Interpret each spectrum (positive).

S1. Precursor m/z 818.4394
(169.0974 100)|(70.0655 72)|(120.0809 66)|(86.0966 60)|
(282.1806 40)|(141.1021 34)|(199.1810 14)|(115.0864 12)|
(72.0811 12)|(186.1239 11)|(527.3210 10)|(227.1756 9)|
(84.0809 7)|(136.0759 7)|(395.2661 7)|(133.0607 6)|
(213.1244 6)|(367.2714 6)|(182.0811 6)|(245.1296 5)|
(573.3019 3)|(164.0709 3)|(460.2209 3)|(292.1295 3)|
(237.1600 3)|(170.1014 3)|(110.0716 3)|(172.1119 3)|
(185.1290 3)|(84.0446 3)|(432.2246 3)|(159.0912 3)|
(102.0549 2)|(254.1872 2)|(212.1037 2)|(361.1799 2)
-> By mass alone: 136.0759 C8H10NO+, 120.0809 C8H10N+, 115.0864 C5H11N2O+, 86.0966 C5H12N+, 84.0809 C5H10N+, 72.0811 C4H10N+, 70.0655 C4H8N+. Often a marker: 120.0809 (phenylalanine immonium), 86.0966 (leucine or isoleucine immonium), 70.0655 (proline immonium); isomers are possible. No formula scored well. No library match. Elutes at 3.4 min.

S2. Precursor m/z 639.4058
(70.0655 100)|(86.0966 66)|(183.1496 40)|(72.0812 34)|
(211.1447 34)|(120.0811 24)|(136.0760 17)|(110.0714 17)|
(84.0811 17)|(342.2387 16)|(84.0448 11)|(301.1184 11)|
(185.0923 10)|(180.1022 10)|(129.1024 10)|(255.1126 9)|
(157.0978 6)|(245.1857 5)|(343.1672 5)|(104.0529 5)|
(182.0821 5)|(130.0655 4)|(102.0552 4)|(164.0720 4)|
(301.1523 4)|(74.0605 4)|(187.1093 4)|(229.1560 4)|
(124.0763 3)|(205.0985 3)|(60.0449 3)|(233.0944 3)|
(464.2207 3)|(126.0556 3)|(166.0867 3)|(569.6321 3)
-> Ion C31H55N6O8+, likely [M+H]+ of C31H54N6O8; structure open. Elutes at 3.5 min.

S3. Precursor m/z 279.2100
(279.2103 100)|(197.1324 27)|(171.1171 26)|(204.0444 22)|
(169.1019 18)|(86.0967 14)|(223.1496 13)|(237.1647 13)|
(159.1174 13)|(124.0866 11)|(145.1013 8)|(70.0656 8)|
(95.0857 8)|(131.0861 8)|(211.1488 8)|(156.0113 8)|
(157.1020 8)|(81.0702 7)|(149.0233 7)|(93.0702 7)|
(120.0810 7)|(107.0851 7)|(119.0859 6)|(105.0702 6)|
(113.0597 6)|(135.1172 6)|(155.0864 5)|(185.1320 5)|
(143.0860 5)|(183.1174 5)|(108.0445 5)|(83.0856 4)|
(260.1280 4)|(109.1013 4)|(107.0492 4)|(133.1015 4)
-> By mass alone: 171.1171 C13H15+, 169.1019 C13H13+, 159.1174 C12H15+, 145.1013 C11H13+, 131.0861 C10H11+, 95.0857 C7H11+, 86.0967 C5H12N+, 70.0656 C4H8N+. Often a marker: 86.0967 (leucine or isoleucine immonium), 70.0656 (proline immonium); isomers are possible. No formula scored well. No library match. Elutes at 3.5 min.

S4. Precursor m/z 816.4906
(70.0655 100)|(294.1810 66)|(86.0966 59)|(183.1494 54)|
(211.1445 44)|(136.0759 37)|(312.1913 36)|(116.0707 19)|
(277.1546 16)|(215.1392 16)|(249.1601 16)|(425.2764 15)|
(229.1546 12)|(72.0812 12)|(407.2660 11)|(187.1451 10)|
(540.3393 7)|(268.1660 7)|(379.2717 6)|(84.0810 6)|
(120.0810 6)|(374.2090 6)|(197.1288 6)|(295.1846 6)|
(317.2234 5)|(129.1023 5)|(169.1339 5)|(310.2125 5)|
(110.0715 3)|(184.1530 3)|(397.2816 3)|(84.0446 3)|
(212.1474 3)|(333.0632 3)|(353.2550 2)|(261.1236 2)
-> By mass alone: 136.0759 C8H10NO+, 120.0810 C8H10N+, 116.0707 C5H10NO2+, 86.0966 C5H12N+, 84.0810 C5H10N+, 72.0812 C4H10N+, 70.0655 C4H8N+. Often a marker: 136.0759 (tyrosine immonium), 86.0966 (leucine or isoleucine immonium), 70.0655 (proline immonium); isomers are possible. No formula scored well. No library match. Elutes at 3.7 min.

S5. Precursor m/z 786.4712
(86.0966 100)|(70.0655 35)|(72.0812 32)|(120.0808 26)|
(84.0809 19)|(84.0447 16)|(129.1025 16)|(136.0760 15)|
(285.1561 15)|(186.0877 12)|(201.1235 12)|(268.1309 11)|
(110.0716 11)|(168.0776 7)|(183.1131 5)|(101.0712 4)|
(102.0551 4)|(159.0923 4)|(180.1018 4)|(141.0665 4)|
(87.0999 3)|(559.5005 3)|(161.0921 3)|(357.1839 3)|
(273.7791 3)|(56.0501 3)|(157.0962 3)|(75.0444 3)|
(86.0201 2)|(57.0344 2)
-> By mass alone: 136.0760 C8H10NO+, 129.1025 C6H13N2O+, 120.0808 C8H10N+, 86.0966 C5H12N+, 84.0809 C5H10N+, 84.0447 C4H6NO+, 72.0812 C4H10N+, 70.0655 C4H8N+. Often a marker: 136.0760 (tyrosine immonium), 120.0808 (phenylalanine immonium), 86.0966 (leucine or isoleucine immonium); isomers are possible. No formula scored well. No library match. Elutes at 3.8 min.

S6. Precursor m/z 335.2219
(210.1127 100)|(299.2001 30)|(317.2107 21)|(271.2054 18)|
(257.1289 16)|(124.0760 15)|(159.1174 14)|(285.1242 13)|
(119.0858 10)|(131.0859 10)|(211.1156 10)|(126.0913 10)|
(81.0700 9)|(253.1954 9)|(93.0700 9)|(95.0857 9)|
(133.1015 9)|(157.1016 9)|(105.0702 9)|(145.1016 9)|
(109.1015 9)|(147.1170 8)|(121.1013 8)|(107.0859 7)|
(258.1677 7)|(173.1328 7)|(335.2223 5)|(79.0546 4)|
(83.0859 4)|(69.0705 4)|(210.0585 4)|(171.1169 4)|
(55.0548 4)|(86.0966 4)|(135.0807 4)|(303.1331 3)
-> Mass differences fit H2O to 317.2107, 2 H2O to 299.2001, CH2O2 + H2O to 271.2054. Ion C20H31O4+, likely [M+H]+ of C20H30O4; structure open. Some main peaks are unassigned, so the spectrum may be mixed. Elutes at 3.9 min.

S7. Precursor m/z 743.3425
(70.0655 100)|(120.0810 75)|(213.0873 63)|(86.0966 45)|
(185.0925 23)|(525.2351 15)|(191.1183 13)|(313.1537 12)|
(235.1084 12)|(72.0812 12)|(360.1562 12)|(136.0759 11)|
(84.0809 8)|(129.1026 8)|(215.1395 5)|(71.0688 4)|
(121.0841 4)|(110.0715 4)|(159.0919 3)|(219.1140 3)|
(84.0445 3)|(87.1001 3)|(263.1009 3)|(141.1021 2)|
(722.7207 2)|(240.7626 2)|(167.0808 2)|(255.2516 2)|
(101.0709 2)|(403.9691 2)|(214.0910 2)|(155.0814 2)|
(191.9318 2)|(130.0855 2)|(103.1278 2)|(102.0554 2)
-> By mass alone: 136.0759 C8H10NO+, 129.1026 C6H13N2O+, 120.0810 C8H10N+, 86.0966 C5H12N+, 84.0809 C5H10N+, 72.0812 C4H10N+, 70.0655 C4H8N+. Often a marker: 120.0810 (phenylalanine immonium), 86.0966 (leucine or isoleucine immonium), 70.0655 (proline immonium); isomers are possible. No formula scored well. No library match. Elutes at 4.0 min.

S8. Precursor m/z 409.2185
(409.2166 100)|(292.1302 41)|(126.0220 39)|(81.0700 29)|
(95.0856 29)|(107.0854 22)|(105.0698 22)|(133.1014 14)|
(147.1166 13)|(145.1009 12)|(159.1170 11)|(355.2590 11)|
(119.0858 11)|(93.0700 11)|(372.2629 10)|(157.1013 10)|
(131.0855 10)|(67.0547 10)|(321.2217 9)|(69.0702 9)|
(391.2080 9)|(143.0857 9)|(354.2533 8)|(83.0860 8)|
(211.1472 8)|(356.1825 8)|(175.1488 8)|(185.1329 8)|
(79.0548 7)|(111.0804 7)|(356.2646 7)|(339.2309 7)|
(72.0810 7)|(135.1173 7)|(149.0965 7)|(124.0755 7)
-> Mass differences fit H2O to 391.2080. By mass alone: 159.1170 C12H15+, 147.1166 C11H15+, 145.1009 C11H13+, 133.1014 C10H13+, 107.0854 C8H11+, 105.0698 C8H9+, 95.0856 C7H11+, 81.0700 C6H9+. No formula scored well. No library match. Elutes at 4.2 min.
